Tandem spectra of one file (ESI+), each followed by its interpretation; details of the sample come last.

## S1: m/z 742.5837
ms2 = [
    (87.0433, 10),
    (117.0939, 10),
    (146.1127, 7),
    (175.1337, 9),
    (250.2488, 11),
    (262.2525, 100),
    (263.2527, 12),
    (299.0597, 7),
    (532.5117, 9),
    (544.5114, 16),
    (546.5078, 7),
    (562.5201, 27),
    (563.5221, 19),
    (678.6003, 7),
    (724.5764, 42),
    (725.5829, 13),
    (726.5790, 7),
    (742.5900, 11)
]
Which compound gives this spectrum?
Ion C42H80NO9+, likely [M+H]+ of C42H79NO9; structure open. This scan alone may not settle the call. Retention time: 9.0 min.
Peak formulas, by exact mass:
- m/z 742.5900 C42H80NO9+ precursor
- m/z 725.5829 C42H79NO8+•
- m/z 562.5201 C36H68NO3+
- m/z 546.5078 C32H68NO5+
- m/z 262.2525 C18H32N+
- m/z 87.0433 C4H7O2+

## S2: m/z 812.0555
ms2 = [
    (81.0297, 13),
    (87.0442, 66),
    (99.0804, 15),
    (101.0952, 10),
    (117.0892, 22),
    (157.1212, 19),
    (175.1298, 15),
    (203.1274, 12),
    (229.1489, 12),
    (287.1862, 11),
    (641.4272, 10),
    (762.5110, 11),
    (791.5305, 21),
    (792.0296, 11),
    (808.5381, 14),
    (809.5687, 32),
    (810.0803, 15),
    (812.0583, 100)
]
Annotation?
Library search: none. No confident formula. Small ions: 99.0804 C6H11O+, 87.0442 C4H7O2+. Retention time: 9.0 min.

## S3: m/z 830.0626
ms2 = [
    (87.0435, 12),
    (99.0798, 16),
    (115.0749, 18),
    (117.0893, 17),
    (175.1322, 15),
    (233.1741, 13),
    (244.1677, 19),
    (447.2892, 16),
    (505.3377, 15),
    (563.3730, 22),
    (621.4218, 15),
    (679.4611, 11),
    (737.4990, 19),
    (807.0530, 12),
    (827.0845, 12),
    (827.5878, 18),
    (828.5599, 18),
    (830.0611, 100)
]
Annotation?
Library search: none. No confident formula. Small ions: 87.0435 C4H7O2+. Retention time: 9.0 min.

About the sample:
Sample origin: Homo sapiens
MS platform: maXis
This injection: material: feces
Dataset: Danone fermentation study
Keywords: fecal, fermentation, fermented foods
Repository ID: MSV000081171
